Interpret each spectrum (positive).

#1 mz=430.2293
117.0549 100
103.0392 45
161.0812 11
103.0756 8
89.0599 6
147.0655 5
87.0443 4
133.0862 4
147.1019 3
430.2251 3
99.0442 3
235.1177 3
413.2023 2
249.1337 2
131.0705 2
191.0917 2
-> Assigned ions: 117.0549 C5H9O3+, 103.0392 C4H7O3+. [M+NH4]+ of C17H32O11, probably COC(=O)COCCOCCOCCOCCOCCOCCOCC(=O)O. Elutes at 268 s.
Chance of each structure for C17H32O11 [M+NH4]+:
0.74 COC(=O)COCCOCCOCCOCCOCCOCCOCC(=O)O
0.26 none of these

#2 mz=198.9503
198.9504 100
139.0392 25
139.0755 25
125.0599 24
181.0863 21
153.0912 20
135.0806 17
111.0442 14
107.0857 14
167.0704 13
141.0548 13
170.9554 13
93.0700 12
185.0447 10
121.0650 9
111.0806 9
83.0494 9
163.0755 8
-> Mass differences fit CO to 170.9554. Elutes at 273 s.

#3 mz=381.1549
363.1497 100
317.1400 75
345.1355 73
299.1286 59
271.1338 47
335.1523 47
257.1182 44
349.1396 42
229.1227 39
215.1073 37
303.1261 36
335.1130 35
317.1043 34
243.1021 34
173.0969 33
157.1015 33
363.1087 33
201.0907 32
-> Mass differences fit C2H6O to 335.1130, CH2O2 + H2O to 317.1400, C6H12O6 to 201.0907. Fragments with one fitting formula: 157.1015 C12H13+. Elutes at 257 s.

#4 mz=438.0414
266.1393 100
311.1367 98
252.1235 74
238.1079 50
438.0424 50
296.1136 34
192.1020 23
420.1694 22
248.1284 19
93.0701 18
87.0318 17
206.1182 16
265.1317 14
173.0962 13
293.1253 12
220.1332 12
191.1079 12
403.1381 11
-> Fragments with one fitting formula: 93.0701 C7H9+. Elutes at 265 s.

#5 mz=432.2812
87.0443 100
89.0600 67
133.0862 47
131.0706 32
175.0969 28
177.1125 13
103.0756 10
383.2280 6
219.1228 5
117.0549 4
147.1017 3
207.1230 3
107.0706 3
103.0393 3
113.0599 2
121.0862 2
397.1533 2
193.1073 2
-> Fragments: 133.0862 C6H13O3+, 89.0600 C4H9O2+, 87.0443 C4H7O2+. [M+NH4]+ of C18H38O10, probably Nonaethylene glycol, OCCOCCOCCOCCOCCOCCOCCOCCOCCO. Elutes at 268 s.
Chance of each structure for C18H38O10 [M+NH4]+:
0.76 Nonaethylene glycol, OCCOCCOCCOCCOCCOCCOCCOCCOCCO
0.24 none of these

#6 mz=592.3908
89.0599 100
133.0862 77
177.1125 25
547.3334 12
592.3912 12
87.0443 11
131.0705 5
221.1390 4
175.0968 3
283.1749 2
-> Mass differences fit C2H7N to 547.3334. Assigned ions: 177.1125 C8H17O4+, 133.0862 C6H13O3+, 89.0599 C4H9O2+. Likely formula C26H54O13 ([M+NH4]+, ion C26H58NO13+). Likely class: Organooxygen compounds. Elutes at 266 s.
Chance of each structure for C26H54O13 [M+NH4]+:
0.43 CCOCCOCCOCCOCCOCCOCCOCCOCCOCCOCCOCCOCCO
0.05 OCCOCCOCCOCCOCCOCCCCOCCOCCOCCOCCOCCOCCO
0.52 none of these

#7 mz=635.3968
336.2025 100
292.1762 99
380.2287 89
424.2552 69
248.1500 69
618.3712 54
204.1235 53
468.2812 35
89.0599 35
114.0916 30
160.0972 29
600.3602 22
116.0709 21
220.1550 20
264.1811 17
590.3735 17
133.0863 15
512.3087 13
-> Mass differences fit NH3 to 618.3712, H2O + NH3 to 600.3602. Tentative composition C27H59N2O14+. This ion alone may not settle the call. Elutes at 267 s.

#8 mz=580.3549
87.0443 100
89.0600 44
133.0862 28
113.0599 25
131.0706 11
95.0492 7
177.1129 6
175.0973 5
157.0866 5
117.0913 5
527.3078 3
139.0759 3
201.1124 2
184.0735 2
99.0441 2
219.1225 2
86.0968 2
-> Tentative composition C24H54NO14+. Likely class: Organooxygen compounds. Elutes at 253 s.
Chance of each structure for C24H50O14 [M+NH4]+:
0.20 OCCOCCOCCOCCOCCOCCOCCOCCOCCOCCOCCOCCOO
0.04 OCCOCCOCCOCCOCCOCCOOCCOCCOCCOCCOCCOCCO
0.76 none of these

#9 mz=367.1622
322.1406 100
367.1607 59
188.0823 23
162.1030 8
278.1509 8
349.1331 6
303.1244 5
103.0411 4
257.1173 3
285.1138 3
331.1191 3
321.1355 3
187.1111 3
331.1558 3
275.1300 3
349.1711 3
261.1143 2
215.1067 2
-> Mass differences fit CH3NO to 322.1406. Assigned ions: 322.1406 C15H20N3O5+, 188.0823 C10H10N3O+. Tentative composition C16H23N4O6+. Elutes at 260 s.

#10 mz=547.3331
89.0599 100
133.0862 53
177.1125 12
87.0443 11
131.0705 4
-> Assigned ions: 133.0862 C6H13O3+, 89.0599 C4H9O2+. [M+H]+ of C24H50O13, probably dodecaethylene glycol, OCCOCCOCCOCCOCCOCCOCCOCCOCCOCCOCCOCCO. Elutes at 266 s.
Chance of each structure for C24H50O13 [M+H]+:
0.84 dodecaethylene glycol, OCCOCCOCCOCCOCCOCCOCCOCCOCCOCCOCCOCCO
0.16 none of these

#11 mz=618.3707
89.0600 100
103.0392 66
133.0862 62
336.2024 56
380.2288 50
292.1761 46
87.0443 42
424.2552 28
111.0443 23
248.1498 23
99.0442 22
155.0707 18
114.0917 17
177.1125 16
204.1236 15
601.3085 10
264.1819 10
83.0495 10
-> Tentative composition C27H56NO14+. Elutes at 267 s.

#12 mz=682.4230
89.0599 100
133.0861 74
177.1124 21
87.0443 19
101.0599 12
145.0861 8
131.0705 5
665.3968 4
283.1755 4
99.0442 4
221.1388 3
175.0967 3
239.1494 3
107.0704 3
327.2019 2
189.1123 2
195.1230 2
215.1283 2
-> Assigned ions: 177.1124 C8H17O4+, 145.0861 C7H13O3+, 133.0861 C6H13O3+, 101.0599 C5H9O2+, 89.0599 C4H9O2+, 87.0443 C4H7O2+. Likely formula C29H60O16 ([M+NH4]+, ion C29H64NO16+). Elutes at 270 s.
Chance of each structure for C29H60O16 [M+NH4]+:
0.09 OCCOCCOCCOCCOCCOCCOCCOCC(O)COCCOCCOCCOCCOCCOCCO (in silico)
0.05 COC(O)COCCOCCOCCOCCOCCOCCOCCOCCOCCOCCOCCOCCOCCO
0.03 OCCOCCOCCOCCOCCOCCOCC(O)CC(O)COCCOCCOCCOCCOCCOCCO (in silico)
0.83 none of these

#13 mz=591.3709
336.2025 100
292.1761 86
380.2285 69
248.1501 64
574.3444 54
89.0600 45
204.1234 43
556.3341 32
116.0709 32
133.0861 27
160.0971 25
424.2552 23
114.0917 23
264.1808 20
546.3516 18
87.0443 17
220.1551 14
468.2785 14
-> Mass differences fit NH3 to 574.3444, H2O + NH3 to 556.3341. Tentative composition C25H55N2O13+. This ion alone may not settle the call. Elutes at 259 s.

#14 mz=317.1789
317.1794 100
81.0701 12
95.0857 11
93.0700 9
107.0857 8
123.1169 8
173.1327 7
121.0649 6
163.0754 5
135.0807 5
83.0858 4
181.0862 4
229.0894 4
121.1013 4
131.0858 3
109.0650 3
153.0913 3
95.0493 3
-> Tentative composition C16H29O4S+. This ion alone may not settle the call. Elutes at 270 s.

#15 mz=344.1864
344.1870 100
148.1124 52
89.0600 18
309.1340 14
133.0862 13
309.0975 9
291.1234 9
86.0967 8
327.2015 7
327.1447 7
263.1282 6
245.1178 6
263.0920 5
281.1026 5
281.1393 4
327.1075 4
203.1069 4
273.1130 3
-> Assigned ions: 263.1282 C15H19O4+, 148.1124 C10H14N+, 86.0967 C5H12N+. Tentative composition C20H26NO4+. Elutes at 258 s.

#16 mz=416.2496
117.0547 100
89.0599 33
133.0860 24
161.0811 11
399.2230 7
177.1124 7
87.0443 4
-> Assigned ions: 133.0860 C6H13O3+, 117.0547 C5H9O3+, 89.0599 C4H9O2+. Tentatively COC(=O)COCCOCCOCCOCCOCCOCCOCCO or a related isomer (C17H34O10, [M+NH4]+). Elutes at 257 s.
Chance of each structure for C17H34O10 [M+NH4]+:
0.38 COC(=O)COCCOCCOCCOCCOCCOCCOCCO
0.62 none of these

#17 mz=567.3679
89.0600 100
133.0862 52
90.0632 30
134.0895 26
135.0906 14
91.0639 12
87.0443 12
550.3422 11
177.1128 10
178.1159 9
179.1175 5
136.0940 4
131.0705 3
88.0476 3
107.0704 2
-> Mass differences fit NH3 to 550.3422. Fragments with one fitting formula: 133.0862 C6H13O3+, 89.0600 C4H9O2+, 87.0443 C4H7O2+. Commonly read as 133.0862 (polyethylene glycol unit), 89.0600 (polyethylene glycol unit), though other structures fit. Elutes at 266 s.

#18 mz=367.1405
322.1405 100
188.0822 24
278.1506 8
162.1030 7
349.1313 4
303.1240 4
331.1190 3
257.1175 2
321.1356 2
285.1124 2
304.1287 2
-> Tentative composition C18H23O8+. This scan alone may not settle the call. Elutes at 259 s.

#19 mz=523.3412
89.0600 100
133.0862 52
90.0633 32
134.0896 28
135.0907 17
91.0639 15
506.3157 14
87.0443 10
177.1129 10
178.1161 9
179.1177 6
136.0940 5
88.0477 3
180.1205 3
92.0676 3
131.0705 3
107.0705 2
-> Mass differences fit NH3 to 506.3157. Fragments with one fitting formula: 133.0862 C6H13O3+, 89.0600 C4H9O2+, 87.0443 C4H7O2+. Commonly read as 133.0862 (polyethylene glycol unit), 89.0600 (polyethylene glycol unit), though other structures fit. Elutes at 256 s.

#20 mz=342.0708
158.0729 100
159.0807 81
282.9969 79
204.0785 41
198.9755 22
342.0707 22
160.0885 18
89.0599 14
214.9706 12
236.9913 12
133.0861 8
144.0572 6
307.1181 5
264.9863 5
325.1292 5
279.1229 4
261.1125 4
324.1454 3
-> Mass differences fit C3H9N to 282.9969. Main product ions: 282.9969 C12H12BrO3+, 159.0807 C11H11O+. Tentative composition C15H21BrNO3+. Elutes at 271 s.

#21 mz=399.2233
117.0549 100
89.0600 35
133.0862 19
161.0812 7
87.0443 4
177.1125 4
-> Fragments: 133.0862 C6H13O3+, 117.0549 C5H9O3+, 89.0600 C4H9O2+. [M+H]+ of C17H34O10; best candidate, uncertain: COC(=O)COCCOCCOCCOCCOCCOCCOCCO. Elutes at 261 s.
Chance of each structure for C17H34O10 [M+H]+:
0.60 COC(=O)COCCOCCOCCOCCOCCOCCOCCO
0.05 O=C(O)CCOCCOCCOCCOCCOCCOCCOCCO
0.35 none of these

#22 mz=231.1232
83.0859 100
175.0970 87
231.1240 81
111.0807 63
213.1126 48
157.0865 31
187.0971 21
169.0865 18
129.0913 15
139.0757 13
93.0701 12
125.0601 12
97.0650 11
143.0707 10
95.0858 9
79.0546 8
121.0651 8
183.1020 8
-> Mass differences fit H2O to 213.1126. Assigned ions: 213.1126 C11H17O4+, 175.0970 C8H15O4+, 111.0807 C7H11O+, 83.0859 C6H11+. A weak lead: MG 8:1;O2, C11H20O6, [M+H-H2O]+. Elutes at 253 s.

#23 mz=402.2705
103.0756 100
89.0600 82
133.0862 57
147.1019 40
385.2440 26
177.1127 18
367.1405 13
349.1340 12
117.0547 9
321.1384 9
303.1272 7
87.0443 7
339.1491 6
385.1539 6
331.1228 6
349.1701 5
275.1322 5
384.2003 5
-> Mass differences fit NH3 to 385.2440. Main product ions: 133.0862 C6H13O3+, 103.0756 C5H11O2+, 89.0600 C4H9O2+. Tentatively COCCOCCOCCOCCOCCOCCOCCOCCO or a related isomer (C17H36O9, [M+NH4]+). Elutes at 254 s.
Chance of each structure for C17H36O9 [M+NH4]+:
0.35 COCCOCCOCCOCCOCCOCCOCCOCCO
0.65 none of these

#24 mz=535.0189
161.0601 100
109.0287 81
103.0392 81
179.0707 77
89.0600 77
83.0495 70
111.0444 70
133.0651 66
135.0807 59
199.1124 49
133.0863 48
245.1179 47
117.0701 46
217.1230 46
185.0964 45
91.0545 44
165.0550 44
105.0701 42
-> Fragments with one fitting formula: 109.0287 C6H5O2+, 103.0392 C4H7O3+, 89.0600 C4H9O2+. Commonly read as 89.0600 (polyethylene glycol unit), though other structures fit. Ranked ion formulas (unconfirmed): C22H17O12P2+ 0.08. Elutes at 254 s.

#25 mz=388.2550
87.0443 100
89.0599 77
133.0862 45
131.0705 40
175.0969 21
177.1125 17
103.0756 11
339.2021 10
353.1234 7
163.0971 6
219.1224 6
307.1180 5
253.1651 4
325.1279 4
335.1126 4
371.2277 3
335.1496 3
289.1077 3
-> Peaks explained: 133.0862 C6H13O3+, 131.0705 C6H11O3+, 89.0599 C4H9O2+, 87.0443 C4H7O2+. Tentatively COC(COCCOCCOCCOCCOCCOCCO)OC or a related isomer (C16H34O9, [M+NH4]+). Elutes at 253 s.
Chance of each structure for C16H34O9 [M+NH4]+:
0.30 Octaethylene glycol, OCCOCCOCCOCCOCCOCCOCCOCCO
0.15 COC(COCCOCCOCCOCCOCCOCCO)OC
0.55 none of these

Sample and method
Source given for the study: environmental samples
Mass spectrometer: Q Exactive
Sample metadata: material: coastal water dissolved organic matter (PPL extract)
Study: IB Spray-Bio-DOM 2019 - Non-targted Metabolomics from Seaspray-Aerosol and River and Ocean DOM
